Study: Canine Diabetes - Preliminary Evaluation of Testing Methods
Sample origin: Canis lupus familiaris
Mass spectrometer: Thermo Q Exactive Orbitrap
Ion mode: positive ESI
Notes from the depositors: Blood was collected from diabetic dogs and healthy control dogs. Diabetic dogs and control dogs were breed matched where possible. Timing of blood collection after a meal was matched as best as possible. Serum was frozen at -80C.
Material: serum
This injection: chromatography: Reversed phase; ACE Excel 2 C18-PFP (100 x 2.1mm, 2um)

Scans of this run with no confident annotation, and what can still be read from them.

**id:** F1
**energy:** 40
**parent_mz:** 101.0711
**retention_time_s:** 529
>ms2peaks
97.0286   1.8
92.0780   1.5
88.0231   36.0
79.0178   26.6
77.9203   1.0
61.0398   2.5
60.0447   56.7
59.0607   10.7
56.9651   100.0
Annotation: Best ion formula, uncertain: C4H9N2O+. Another ion of the same compound would help confirm this. Some main peaks are unassigned, so the spectrum may be mixed.

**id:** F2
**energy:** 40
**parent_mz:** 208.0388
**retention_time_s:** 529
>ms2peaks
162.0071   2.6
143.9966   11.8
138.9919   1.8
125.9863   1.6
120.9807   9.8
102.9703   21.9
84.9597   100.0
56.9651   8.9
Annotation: Reads as inorganic or metal-containing ion.

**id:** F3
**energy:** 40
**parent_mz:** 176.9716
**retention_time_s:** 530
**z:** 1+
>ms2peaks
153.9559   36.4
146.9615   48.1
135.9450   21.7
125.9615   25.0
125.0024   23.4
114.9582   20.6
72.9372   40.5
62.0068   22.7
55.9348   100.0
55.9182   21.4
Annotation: Reads as inorganic or metal-containing ion.

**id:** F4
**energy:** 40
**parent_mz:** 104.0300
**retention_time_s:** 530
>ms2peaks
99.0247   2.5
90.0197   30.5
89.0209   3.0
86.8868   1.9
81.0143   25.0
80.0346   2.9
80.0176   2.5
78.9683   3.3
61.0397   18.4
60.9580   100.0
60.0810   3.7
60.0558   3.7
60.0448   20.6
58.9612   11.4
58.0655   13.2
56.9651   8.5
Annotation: Unassigned.

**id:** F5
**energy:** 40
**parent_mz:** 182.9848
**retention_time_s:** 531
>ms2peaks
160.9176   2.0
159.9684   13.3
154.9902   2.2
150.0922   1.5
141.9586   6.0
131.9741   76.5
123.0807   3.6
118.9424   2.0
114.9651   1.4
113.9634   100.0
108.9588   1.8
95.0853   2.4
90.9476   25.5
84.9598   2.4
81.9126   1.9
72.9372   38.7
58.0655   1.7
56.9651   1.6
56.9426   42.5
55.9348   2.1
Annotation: Reads as inorganic or metal-containing ion.

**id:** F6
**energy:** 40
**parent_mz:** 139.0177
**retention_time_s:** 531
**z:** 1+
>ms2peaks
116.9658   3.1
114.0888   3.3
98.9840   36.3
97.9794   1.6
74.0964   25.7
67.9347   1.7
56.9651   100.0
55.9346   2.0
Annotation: Reads as inorganic or metal-containing ion.

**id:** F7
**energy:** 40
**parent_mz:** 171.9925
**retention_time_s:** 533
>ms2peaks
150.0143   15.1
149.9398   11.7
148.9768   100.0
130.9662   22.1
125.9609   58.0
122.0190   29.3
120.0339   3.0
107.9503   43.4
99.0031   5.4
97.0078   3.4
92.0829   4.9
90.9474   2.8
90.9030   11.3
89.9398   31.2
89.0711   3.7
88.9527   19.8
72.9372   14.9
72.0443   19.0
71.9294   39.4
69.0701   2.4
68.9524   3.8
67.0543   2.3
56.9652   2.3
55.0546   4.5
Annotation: Reads as inorganic or metal-containing ion.

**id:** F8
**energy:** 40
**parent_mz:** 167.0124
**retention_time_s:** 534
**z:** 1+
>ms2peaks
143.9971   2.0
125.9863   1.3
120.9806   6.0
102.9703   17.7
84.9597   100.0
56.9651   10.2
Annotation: Probably not a sample metabolite as such: calcium adduct ion, CaC5H7N2O2+.

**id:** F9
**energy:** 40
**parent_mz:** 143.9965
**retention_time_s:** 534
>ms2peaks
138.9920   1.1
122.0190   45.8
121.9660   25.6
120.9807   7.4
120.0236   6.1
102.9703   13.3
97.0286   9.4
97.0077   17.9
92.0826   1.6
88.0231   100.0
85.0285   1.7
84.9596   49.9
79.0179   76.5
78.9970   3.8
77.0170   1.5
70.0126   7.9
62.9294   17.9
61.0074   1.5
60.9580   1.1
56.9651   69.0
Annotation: No annotation.

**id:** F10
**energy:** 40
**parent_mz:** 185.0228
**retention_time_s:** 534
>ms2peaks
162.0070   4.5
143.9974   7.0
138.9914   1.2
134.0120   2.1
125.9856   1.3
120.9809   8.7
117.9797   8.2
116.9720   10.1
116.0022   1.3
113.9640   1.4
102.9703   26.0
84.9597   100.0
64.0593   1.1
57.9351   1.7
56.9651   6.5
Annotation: Probably not a sample metabolite as such: calcium adduct ion, CaC5H9N2O3+. The spectrum may be mixed.

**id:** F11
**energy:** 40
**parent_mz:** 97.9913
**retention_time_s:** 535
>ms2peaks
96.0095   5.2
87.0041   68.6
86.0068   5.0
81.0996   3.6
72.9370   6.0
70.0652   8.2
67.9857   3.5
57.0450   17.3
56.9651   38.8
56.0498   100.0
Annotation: Unknown. The spectrum may be mixed.

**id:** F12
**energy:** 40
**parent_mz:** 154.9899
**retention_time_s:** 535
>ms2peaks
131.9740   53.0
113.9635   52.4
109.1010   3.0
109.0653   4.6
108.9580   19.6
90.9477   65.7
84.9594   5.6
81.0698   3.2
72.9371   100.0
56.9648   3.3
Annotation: Reads as inorganic or metal-containing ion.

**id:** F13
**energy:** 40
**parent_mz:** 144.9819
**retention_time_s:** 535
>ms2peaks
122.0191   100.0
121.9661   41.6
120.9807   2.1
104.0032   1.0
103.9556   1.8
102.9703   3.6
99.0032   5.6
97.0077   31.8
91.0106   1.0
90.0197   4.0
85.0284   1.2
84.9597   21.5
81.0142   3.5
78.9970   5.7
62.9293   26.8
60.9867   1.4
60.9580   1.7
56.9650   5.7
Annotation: Reads as inorganic or metal-containing ion. The spectrum may be mixed.

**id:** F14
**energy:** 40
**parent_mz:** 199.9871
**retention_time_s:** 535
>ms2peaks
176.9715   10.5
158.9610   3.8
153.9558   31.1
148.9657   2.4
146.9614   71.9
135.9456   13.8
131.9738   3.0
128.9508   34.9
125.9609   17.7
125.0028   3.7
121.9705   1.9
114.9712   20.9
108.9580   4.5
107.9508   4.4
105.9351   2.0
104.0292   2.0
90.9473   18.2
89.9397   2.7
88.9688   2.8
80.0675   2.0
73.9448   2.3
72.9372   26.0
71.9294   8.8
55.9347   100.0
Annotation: Reads as inorganic or metal-containing ion.

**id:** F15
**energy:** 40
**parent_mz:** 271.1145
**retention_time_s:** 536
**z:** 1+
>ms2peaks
271.1150   100.0 C11H20NaO6+ (precursor)
262.2581   23.5
197.0778   92.6 C8H14NaO4+ (loss of C3H6O2)
153.8773   20.8
84.9598   24.7
67.0545   20.4 C5H7+
57.0326   19.6 C3H5O+
Annotation: Best ion formula, uncertain: C11H20NaO6+.
